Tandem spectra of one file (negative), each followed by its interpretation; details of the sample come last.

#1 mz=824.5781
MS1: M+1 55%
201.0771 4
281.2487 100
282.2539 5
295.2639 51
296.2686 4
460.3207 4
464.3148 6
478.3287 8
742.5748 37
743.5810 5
A weak lead: PE O-38:2, C43H84NO7P, [M-H+HCOONa]-. Another ion of the same compound would help confirm this. Retention 17.2 min. Collision energy 30.
Assigned peaks: 201.0771 C9H13O5-; 281.2487 C18H33O2-; 295.2639 C19H35O2-; 464.3148 C23H47NO6P-; 478.3287 C22H50NNaO6P-

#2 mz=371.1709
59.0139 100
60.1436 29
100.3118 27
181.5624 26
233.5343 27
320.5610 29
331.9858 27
Ion formula C18H27O8-; adduct and structure open. This scan alone may not settle the call. Some main peaks are unassigned, so the spectrum may be mixed. The spectrum may be mixed. Retention 17.2 min. Collision energy 30.

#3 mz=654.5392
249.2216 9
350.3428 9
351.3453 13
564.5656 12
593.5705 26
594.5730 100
Reads as inorganic or metal-containing ion. The spectrum may be mixed. Retention 17.2 min. Collision energy 30.

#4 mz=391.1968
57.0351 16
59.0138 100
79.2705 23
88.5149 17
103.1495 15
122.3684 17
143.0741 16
Tentative composition C18H31O9-. The spectrum may be mixed. Retention 17.2 min. Collision energy 30.
Assigned peaks: 57.0351 C3H5O-; 59.0138 C2H3O2-

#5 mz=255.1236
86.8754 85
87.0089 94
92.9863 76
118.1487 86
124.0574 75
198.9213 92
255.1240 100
Tentative composition C13H19O5-. This scan alone may not settle the call. The spectrum may be mixed. Retention 17.2 min. Collision energy 30.

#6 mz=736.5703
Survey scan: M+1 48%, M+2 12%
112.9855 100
Tentative composition C41H79NNaO8-. Another ion of the same compound would help confirm this. Retention 17.2 min. Collision energy 30.
Assigned peaks: 112.9855 C2H2NaO4-

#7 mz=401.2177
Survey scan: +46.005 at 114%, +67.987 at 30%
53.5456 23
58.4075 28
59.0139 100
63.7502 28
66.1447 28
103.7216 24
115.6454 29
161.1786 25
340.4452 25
Ion formula C20H33O8-; adduct and structure open. This scan alone may not settle the call. Some main peaks are unassigned, so the spectrum may be mixed. Retention 17.2 min. Collision energy 30.

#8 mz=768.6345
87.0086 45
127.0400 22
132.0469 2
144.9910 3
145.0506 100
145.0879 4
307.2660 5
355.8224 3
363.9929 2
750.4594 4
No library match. Formula: undetermined. The spectrum may be mixed. Retention 17.2 min. Collision energy 30.

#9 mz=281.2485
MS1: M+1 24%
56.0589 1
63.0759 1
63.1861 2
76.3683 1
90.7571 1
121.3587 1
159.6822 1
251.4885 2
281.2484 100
Tentative composition C18H33O2-. This scan alone may not settle the call. Retention 17.2 min. Collision energy 30.

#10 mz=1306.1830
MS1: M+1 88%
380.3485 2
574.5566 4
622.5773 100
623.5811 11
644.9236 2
Tentative composition C80H157N2O10-. Some main peaks are unassigned, so the spectrum may be mixed. Retention 17.2 min. Collision energy 30.

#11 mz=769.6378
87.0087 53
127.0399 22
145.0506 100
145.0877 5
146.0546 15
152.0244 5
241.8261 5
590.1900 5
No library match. Formula: undetermined. The spectrum may be mixed. Retention 17.2 min. Collision energy 30.

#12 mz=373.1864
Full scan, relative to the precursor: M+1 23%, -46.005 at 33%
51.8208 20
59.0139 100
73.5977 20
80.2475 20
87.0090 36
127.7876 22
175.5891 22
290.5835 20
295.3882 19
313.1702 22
Ion formula C18H29O8-; adduct and structure open. Some main peaks are unassigned, so the spectrum may be mixed. Retention 17.2 min. Collision energy 30.

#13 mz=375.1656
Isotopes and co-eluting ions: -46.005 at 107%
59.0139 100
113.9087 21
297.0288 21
Tentative composition C17H27O9-. Retention 17.2 min. Collision energy 30.
Assigned peaks: 59.0139 C2H3O2-

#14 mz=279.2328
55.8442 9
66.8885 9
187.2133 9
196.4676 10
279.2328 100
Ion formula C18H31O2-; adduct and structure open. May be an in-source fragment. Retention 17.2 min. Collision energy 30.

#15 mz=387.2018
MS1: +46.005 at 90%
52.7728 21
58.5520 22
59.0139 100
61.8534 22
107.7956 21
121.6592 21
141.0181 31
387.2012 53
Ion formula C19H31O8-; adduct and structure open. This scan alone may not settle the call. Retention 17.2 min. Collision energy 30.

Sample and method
Source: Caenorhabditis elegans
Mass spectrometer: Thermo Orbitrap ID-X Tribrid
Study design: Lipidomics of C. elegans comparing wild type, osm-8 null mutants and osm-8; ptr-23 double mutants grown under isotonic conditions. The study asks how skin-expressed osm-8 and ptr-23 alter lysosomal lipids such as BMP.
Time: day 1 adult
Genotype: osm-8(dr170) mutant
Material: whole worms (day 1 adults)
Method: negative mode lipidomics, C18
Medium: NGM plates with OP50, 51 mM NaCl
Title: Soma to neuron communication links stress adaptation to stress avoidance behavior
